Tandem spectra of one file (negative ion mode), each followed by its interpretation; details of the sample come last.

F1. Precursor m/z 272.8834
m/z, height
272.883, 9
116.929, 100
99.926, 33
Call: Likely inorganic or metal-containing ion. A better scan would help confirm this. Estimated probability 0.78. Observed at 16.7 min. Energy setting: 77.

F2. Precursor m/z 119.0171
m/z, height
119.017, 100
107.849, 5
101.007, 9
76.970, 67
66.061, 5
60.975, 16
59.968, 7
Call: Tentative composition C4H7O2S-. Estimated probability 0.51. Observed at 16.7 min. Energy setting: 77.
Peak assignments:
119.017 = precursor
101.007 = C4H5OS-
76.970 = CHO2S-
60.975 = CHOS-

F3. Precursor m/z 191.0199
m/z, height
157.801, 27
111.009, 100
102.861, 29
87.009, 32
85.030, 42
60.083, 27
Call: [M-H]- of C6H8O7; best candidate, uncertain: Citric acid, O=C(O)CC(O)(CC(=O)O)C(=O)O. Estimated probability 0.51. Observed at 16.7 min. Energy setting: 77.
Peak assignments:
111.009 = C5H3O3-
87.009 = C3H3O3-
85.030 = C4H5O2-
Possible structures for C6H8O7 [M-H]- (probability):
0.51 Citric acid, O=C(O)CC(O)(CC(=O)O)C(=O)O
0.49 other

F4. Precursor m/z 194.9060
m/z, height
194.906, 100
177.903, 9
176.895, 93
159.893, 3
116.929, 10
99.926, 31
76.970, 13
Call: Likely inorganic or metal-containing ion. Estimated probability 0.80. Observed at 16.7 min. Energy setting: 77.

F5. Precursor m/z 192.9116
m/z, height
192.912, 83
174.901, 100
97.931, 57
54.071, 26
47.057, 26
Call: Likely inorganic or metal-containing ion. Estimated probability 0.65. Observed at 16.7 min. Energy setting: 77.

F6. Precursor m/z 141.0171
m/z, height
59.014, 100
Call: Tentative composition C4H6NaO4-. This ion alone may not settle the call. Estimated probability 0.83. Observed at 16.7 min. Energy setting: 77.
Peak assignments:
59.014 = C2H3O2-

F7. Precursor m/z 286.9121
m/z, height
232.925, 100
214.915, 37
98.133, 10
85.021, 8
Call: Likely inorganic or metal-containing ion. A better scan would help confirm this. Estimated probability 0.78. Observed at 16.7 min. Energy setting: 77.

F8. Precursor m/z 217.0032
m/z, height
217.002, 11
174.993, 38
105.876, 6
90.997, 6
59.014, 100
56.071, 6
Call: Neutral losses: C2H2O to 174.993. Observed at 16.7 min. Energy setting: 77.

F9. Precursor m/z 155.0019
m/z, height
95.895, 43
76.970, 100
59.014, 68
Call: Tentative composition C3H7O5S-. A better scan would help confirm this. Estimated probability 0.89. Observed at 16.7 min. Energy setting: 77.
Peak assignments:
76.970 = CHO2S-
59.014 = C2H3O2-
Possible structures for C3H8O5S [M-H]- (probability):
0.08 2-hydroxypropan-2-yl hydrogen sulfate, CC(C)(O)OS(=O)(=O)O
0.04 methyl 2,2-dihydroxyethanesulfonate, COS(=O)(=O)CC(O)O
0.03 LLQ, O=S(=O)(O)CC(O)CO
0.85 other

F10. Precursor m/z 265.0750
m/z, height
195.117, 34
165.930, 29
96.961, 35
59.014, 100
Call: Tentative composition C10H17O6S-. Estimated probability 0.62. Observed at 16.7 min. Energy setting: 77.
Peak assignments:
96.961 = HO4S-
59.014 = C2H3O2-

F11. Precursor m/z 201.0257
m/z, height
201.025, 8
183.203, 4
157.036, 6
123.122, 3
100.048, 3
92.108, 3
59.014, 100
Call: Ranked ion formulas (unconfirmed): C5H13O4S2- (50% of fragment height). Observed at 16.7 min. Energy setting: 77.

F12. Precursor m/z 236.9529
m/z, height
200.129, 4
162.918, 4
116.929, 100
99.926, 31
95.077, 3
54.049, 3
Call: Likely inorganic or metal-containing ion. A better scan would help confirm this. Estimated probability 0.78. Observed at 16.7 min. Energy setting: 77.

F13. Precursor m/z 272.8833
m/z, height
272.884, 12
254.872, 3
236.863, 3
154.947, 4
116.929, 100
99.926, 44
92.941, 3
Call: Likely inorganic or metal-containing ion. A better scan would help confirm this. Estimated probability 0.78. Observed at 16.7 min. Energy setting: 77.

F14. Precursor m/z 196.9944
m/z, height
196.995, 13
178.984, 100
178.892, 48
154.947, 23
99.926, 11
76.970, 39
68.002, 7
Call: Likely inorganic or metal-containing ion. Estimated probability 0.80. Observed at 16.7 min. Energy setting: 77.

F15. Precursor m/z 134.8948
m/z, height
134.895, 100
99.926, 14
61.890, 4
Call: Likely inorganic or metal-containing ion. A better scan would help confirm this. Estimated probability 0.78. Observed at 16.7 min. Energy setting: 77.

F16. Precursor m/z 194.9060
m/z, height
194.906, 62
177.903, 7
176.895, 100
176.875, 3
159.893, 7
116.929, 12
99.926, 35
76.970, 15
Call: Likely inorganic or metal-containing ion. Estimated probability 0.80. Observed at 16.7 min. Energy setting: 77.

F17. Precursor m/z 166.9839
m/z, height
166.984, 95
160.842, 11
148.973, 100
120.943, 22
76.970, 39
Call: Likely inorganic or metal-containing ion. Estimated probability 0.80. Observed at 16.7 min. Energy setting: 77.

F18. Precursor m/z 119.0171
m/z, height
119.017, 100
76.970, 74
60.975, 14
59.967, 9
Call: Tentative composition C4H7O2S-. Estimated probability 0.51. Observed at 16.7 min. Energy setting: 77.
Peak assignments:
119.017 = precursor
76.970 = CHO2S-
60.975 = CHOS-

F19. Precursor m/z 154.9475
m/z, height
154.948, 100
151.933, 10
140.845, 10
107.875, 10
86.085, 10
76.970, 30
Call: Likely inorganic or metal-containing ion. Estimated probability 0.65. The spectrum may be mixed. Observed at 16.7 min. Energy setting: 77.

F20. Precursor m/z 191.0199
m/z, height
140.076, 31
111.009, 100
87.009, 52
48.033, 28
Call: [M-H]- of C6H8O7; probably Citric acid, O=C(O)CC(O)(CC(=O)O)C(=O)O or a near isomer. Estimated probability 0.80. Observed at 16.7 min. Energy setting: 77.
Peak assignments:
111.009 = C5H3O3-
87.009 = C3H3O3-
Possible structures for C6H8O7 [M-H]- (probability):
0.48 Citric acid, O=C(O)CC(O)(CC(=O)O)C(=O)O
0.13 2-(dioxiran-3-ylmethyl)-2-hydroxybutanedioic acid, O=C(O)CC(O)(CC1OO1)C(=O)O
0.04 4,5-dehydro-glucuronic acid, O=C(O)C1=C(O)C(O)C(O)C(O)O1
0.35 other

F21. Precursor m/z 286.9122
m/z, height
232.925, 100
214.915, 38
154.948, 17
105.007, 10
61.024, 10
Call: Likely inorganic or metal-containing ion. A better scan would help confirm this. Estimated probability 0.78. Observed at 16.7 min. Energy setting: 77.

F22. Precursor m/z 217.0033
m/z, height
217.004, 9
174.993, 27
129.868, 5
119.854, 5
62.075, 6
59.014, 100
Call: Neutral losses: C2H2O to 174.993. Ranked ion formulas (unconfirmed): C4H11O6P2- (69% of fragment height); C5H5N4O4S- (69% of fragment height). Observed at 16.7 min. Energy setting: 77.

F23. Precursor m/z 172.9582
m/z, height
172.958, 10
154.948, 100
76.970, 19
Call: Likely inorganic or metal-containing ion. Estimated probability 0.65. Observed at 16.8 min. Energy setting: 77.

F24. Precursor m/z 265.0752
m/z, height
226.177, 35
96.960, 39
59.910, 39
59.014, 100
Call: Tentative composition C10H17O6S-. Estimated probability 0.83. Observed at 16.8 min. Energy setting: 77.
Peak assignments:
96.960 = HO4S-
59.014 = C2H3O2-

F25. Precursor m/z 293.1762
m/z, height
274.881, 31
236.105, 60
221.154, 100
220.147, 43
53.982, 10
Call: Ranked ion formulas (unconfirmed): C17H25O4- (74% of fragment height). Observed at 16.8 min. Energy setting: 77.

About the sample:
Organism: Escherichia coli
Instrument: Thermo Orbitrap Exploris 240
Time: 0 h
Material: bacterial cell pellet
Dose: 4x MIC
Strain: clinical isolate
Project: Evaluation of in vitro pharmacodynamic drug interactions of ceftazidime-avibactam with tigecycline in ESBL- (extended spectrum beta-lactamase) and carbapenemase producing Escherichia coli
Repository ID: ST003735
